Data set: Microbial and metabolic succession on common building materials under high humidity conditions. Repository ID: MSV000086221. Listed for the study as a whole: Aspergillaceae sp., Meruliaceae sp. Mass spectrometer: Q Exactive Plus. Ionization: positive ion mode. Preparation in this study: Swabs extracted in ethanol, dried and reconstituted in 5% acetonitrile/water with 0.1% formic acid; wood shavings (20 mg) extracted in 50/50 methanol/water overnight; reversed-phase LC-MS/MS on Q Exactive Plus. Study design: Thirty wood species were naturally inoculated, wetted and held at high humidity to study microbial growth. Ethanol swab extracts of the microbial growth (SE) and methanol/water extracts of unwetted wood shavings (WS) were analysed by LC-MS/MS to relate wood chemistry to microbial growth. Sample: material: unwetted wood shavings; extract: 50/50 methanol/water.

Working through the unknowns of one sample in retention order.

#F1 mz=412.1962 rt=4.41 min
137.0595 <100%> (C8H9O2+)
138.0631 <5%>
149.0596 <5%> (C9H9O2+)
213.0912 <4%>
241.0859 <5%>
258.0882 <5%>
272.1036 <13%>
273.1116 <12%>
Call: Ion C20H30NO8+, likely [M+NH4]+ of C20H26O8; structure open. (p = 0.78)

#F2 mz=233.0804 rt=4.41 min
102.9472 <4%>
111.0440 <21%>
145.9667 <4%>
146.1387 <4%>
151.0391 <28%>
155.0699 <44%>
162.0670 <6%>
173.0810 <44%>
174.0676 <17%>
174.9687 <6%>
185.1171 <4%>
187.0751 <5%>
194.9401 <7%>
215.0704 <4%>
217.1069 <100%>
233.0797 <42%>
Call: Ion formula probably C13H13O4+.

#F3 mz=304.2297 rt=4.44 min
52.0806 <5%>
69.0698 <72%> (C5H9+)
75.0257 <11%> (C3H7S+)
111.1167 <66%> (C8H15+)
149.0592 <29%>
153.0541 <15%>
161.0590 <26%>
167.0698 <27%>
177.0550 <17%>
179.0696 <13%>
195.0651 <12%>
197.8899 <9%>
205.0861 <16%>
208.8823 <10%>
259.9085 <8%>
286.1061 <8%>
286.2186 <100%> (C16H32NOS+ (H2O lost))
292.7231 <9%>
304.2296 <49%> (C16H34NO2S+ (precursor))
Call: Ion formula probably C16H34NO2S+. (p = 0.64)

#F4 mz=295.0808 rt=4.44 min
81.0333 <6%> (C5H5O+)
115.0388 <16%> (C5H7O3+)
125.0596 <4%> (C7H9O2+)
129.0181 <13%> (C5H5O4+)
151.0387 <100%> (C8H7O3+)
157.0491 <50%> (C7H9O4+)
158.0534 <3%>
169.0498 <5%> (C8H9O4+)
Call: Ion formula probably C14H15O7+. A better scan would help confirm this. (p = 0.87)

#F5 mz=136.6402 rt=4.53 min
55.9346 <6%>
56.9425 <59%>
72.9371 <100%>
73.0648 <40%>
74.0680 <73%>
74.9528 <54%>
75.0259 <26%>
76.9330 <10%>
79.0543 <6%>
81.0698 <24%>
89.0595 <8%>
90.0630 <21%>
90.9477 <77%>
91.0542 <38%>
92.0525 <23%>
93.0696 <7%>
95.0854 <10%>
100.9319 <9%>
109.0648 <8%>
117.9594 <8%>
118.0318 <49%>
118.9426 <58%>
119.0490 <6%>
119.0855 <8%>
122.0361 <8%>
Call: Formula: undetermined. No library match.

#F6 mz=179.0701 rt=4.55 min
59.0492 <4%> (C3H7O+)
75.0260 <5%>
83.9684 <3%>
84.9595 <12%>
89.0596 <5%>
89.9397 <5%>
91.0539 <7%> (C7H7+ (C3H4O3 lost))
98.9606 <4%>
99.9688 <6%>
105.0331 <16%> (C7H5O+ (C3H6O2 lost))
113.9636 <7%>
114.9559 <12%>
115.9644 <6%>
117.9796 <3%>
118.0318 <7%>
118.9990 <3%>
119.0491 <13%> (C8H7O+ (C2H4O2 lost))
119.0855 <15%>
121.0647 <36%> (C8H9O+ (C2H2O2 lost))
133.0642 <3%>
137.0596 <4%> (C8H9O2+ (C2H2O lost))
137.9639 <17%>
139.0751 <13%>
141.9583 <3%>
143.9344 <4%>
143.9593 <5%>
147.0436 <56%> (C9H7O2+ (CH4O lost))
149.0233 <5%> (C8H5O3+ (C2H6 lost))
150.0264 <21%>
151.0750 <100%> (C9H11O2+ (CO lost))
152.0787 <6%>
161.0115 <4%>
161.0590 <4%> (C10H9O2+ (H2O lost))
161.0957 <13%>
179.0706 <48%> (C10H11O3+ (precursor))
Call: Ion C10H11O3+, likely [M+H]+ of C10H10O3; structure open. (p = 0.85)

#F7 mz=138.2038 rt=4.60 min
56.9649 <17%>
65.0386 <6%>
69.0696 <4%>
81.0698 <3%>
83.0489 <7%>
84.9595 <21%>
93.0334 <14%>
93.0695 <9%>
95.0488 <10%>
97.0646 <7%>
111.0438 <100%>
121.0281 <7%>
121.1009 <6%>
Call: Formula: undetermined. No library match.

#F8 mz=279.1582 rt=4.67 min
57.0701 <9%> (C4H9+)
135.8325 <4%>
138.9628 <5%>
143.8562 <8%>
143.8693 <4%>
148.1399 <3%>
149.0231 <100%> (C8H5O3+)
149.9139 <3%>
150.0267 <4%>
150.8051 <14%>
Call: Ion C16H23O4+, likely [M+H]+ of C16H22O4; structure open. (p = 0.89).
Chance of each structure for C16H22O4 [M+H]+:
Dibutyl phthalate, CCCCOC(=O)c1ccccc1C(=O)OCCCC, p=43%
Diisobutyl phthalate, CC(C)COC(=O)c1ccccc1C(=O)OCC(C)C, p=9%
Octyl hydrogen phthalate, CCCCCCCCOC(=O)c1ccccc1C(=O)O, p=5%
Butyl isobutyl phthalate, CCCCOC(=O)c1ccccc1C(=O)OCC(C)C, p=3%
other, p=40%

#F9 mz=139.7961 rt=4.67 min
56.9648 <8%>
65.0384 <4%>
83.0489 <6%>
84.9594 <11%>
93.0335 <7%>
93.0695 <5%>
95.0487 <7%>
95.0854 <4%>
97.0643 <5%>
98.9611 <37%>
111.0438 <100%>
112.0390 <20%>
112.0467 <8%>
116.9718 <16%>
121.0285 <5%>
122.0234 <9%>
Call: Formula: undetermined. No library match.

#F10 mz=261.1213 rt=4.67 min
70.0651 <75%> (C4H8N+)
98.0598 <9%> (C5H8NO+)
107.0490 <14%> (C7H7O+)
136.0755 <100%> (C8H10NO+)
147.0436 <7%> (C9H7O2+)
154.0730 <5%>
155.0812 <16%> (C7H11N2O2+)
233.1280 <13%> (C13H17N2O2+ (CO lost))
261.1230 <94%> (C14H17N2O3+ (precursor))
Call: [M+H]+ of C14H16N2O3; a weak lead is cyclo(tyrosyl-prolyl), O=C1NC(Cc2ccc(O)cc2)C(=O)N2CCCC12 or something close to it. (p = 0.66).
Chance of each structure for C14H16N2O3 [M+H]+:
cyclo(tyrosyl-prolyl), O=C1NC(Cc2ccc(O)cc2)C(=O)N2CCCC12, p=66%
other, p=34%

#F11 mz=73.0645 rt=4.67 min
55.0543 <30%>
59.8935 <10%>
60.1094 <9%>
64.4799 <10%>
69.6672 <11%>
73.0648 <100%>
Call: The ion is C4H9O+. Possibly formed in the source.

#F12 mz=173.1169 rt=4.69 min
67.0542 <32%> (C5H7+)
67.9348 <5%>
71.0490 <9%> (C4H7O+)
81.0698 <10%> (C6H9+ (C3H8O3 lost))
83.0488 <11%> (C5H7O+ (C4H10O2 lost))
83.0859 <6%> (C6H11+ (C3H6O3 lost))
83.9296 <28%>
84.9375 <9%>
85.9452 <13%>
93.0695 <8%> (C7H9+ (C2H8O3 lost))
95.0855 <100%> (C7H11+ (C2H6O3 lost))
101.0598 <5%> (C5H9O2+ (C4H8O lost))
101.9399 <7%>
104.0087 <8%>
109.1011 <56%> (C8H13+ (CH2O2 + H2O lost))
111.0442 <13%> (C6H7O2+ (C3H10O lost))
113.0238 <6%>
113.0601 <6%> (C6H9O2+ (C3H8O lost))
113.9401 <49%>
113.9635 <8%>
119.0856 <6%> (C9H11+ (3 H2O lost))
122.0189 <7%>
125.9636 <11%>
128.9500 <8%>
130.9663 <8%>
131.9296 <10%>
131.9508 <23%>
132.0032 <58%>
137.0958 <24%> (C9H13O+ (2 H2O lost))
140.9516 <7%>
150.0147 <8%>
154.9667 <7%>
155.0699 <12%>
155.1059 <6%> (C9H15O2+ (H2O lost))
155.9748 <5%>
157.0866 <5%> (C8H13O3+ (CH4 lost))
Call: Ion formula probably C9H17O3+. Another ion of the same compound would help confirm this. (p = 0.81)

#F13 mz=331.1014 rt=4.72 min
91.0540 <22%> (C7H7+)
98.9839 <20%>
114.0912 <4%>
149.0228 <14%> (C8H5O3+)
149.0596 <15%> (C9H9O2+)
151.0387 <100%> (C8H7O3+)
295.0806 <5%> (C14H15O7+ (2 H2O lost))
Call: Ion formula probably C14H19O9+. (p = 0.68)

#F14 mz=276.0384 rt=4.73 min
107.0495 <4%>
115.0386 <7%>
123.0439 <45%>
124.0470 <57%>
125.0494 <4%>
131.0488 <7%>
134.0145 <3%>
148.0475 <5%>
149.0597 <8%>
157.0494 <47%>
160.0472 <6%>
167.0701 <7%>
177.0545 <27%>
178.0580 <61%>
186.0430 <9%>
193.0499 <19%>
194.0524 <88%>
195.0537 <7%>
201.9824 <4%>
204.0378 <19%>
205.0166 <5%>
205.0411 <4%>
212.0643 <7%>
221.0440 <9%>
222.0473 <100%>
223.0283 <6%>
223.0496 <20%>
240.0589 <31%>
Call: Small ions: 123.0439 C7H7O2+, 115.0386 C5H7O3+. Formula: undetermined. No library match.

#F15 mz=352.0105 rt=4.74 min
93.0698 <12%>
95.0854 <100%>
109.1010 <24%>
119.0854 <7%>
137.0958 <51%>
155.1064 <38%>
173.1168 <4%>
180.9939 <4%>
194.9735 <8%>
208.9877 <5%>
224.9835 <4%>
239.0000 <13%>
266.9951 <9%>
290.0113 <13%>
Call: Small ions: 137.0958 C9H13O+, 119.0854 C9H11+, 109.1010 C8H13+, 95.0854 C7H11+, 93.0698 C7H9+. Formula: undetermined. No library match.
